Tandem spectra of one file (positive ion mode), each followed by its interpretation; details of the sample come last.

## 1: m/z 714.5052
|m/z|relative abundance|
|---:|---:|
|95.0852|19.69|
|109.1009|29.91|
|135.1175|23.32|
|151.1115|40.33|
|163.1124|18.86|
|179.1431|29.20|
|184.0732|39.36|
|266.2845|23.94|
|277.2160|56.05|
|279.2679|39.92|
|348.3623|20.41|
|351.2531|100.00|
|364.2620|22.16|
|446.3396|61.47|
Small ions: 163.1124 C11H15O+, 135.1175 C10H15+, 109.1009 C8H13+, 95.0852 C7H11+. Retention 40.4 min.

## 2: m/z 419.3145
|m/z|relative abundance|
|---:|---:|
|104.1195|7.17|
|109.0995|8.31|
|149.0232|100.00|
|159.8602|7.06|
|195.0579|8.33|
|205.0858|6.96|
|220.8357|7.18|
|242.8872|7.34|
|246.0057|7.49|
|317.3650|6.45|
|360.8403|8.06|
Unknown. Retention 40.5 min.

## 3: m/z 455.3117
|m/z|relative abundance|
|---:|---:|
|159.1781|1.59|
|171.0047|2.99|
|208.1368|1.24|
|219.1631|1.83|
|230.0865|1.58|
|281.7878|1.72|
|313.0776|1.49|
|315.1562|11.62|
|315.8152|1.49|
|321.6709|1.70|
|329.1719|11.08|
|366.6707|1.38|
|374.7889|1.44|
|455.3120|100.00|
No annotation. Retention 40.8 min.

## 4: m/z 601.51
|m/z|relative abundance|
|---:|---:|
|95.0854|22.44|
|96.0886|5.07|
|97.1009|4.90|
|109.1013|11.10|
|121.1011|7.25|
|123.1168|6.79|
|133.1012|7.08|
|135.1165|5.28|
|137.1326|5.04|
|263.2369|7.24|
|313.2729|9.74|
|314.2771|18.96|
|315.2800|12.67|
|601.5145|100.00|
Small ions: 137.1326 C10H17+, 135.1165 C10H15+, 133.1012 C10H13+, 123.1168 C9H15+, 121.1011 C9H13+, 109.1013 C8H13+, 97.1009 C7H13+, 95.0854 C7H11+. Retention 41.1 min.

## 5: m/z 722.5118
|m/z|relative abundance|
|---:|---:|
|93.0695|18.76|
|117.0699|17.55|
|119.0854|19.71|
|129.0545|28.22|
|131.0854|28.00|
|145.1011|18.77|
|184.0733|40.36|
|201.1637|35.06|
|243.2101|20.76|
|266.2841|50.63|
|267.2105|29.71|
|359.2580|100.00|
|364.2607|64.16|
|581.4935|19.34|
Small ions: 145.1011 C11H13+, 131.0854 C10H11+, 119.0854 C9H11+, 117.0699 C9H9+, 93.0695 C7H9+. Retention 41.7 min.

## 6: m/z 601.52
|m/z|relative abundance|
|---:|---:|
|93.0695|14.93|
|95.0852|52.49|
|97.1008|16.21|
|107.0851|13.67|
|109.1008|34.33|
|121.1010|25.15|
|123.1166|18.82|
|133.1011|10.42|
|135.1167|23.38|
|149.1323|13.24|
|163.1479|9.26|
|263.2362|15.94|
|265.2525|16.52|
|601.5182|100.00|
Small ions: 163.1479 C12H19+, 149.1323 C11H17+, 135.1167 C10H15+, 133.1011 C10H13+, 123.1166 C9H15+, 121.1010 C9H13+, 109.1008 C8H13+, 107.0851 C8H11+, 97.1008 C7H13+, 95.0852 C7H11+, 93.0695 C7H9+. Retention 42.1 min.

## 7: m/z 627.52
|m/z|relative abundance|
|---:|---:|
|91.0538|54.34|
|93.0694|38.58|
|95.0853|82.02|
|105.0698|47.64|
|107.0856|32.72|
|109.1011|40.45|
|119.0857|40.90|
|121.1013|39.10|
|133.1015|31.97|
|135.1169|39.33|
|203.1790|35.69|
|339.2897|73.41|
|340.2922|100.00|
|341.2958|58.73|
Small ions: 135.1169 C10H15+, 133.1015 C10H13+, 121.1013 C9H13+, 119.0857 C9H11+, 109.1011 C8H13+, 107.0856 C8H11+, 105.0698 C8H9+, 95.0853 C7H11+, 93.0694 C7H9+, 91.0538 C7H7+. Retention 42.2 min.

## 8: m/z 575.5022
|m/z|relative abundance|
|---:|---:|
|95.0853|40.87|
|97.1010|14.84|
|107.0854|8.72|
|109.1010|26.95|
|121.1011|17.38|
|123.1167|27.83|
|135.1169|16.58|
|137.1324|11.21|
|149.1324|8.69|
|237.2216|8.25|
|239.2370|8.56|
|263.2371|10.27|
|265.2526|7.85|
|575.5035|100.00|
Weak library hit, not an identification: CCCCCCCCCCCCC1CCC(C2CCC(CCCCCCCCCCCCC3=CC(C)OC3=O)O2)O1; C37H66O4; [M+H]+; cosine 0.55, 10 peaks. Small ions: 149.1324 C11H17+, 137.1324 C10H17+, 135.1169 C10H15+, 123.1167 C9H15+, 121.1011 C9H13+, 109.1010 C8H13+, 107.0854 C8H11+, 97.1010 C7H13+, 95.0853 C7H11+. Retention 42.4 min.

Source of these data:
Organism or sample type: Papio anubis
MS platform: LTQ Orbitrap Velos (Thermo Scientific)
Study design: Study of how moderate maternal nutrient restriction causing intrauterine growth restriction affects fetal baboon cardiac tissue. Lipidomics of fetal heart tissue was done, with fetuses from control-fed or 70% diet-restricted mothers.
Run details: material: fetal cardiac tissue
Project: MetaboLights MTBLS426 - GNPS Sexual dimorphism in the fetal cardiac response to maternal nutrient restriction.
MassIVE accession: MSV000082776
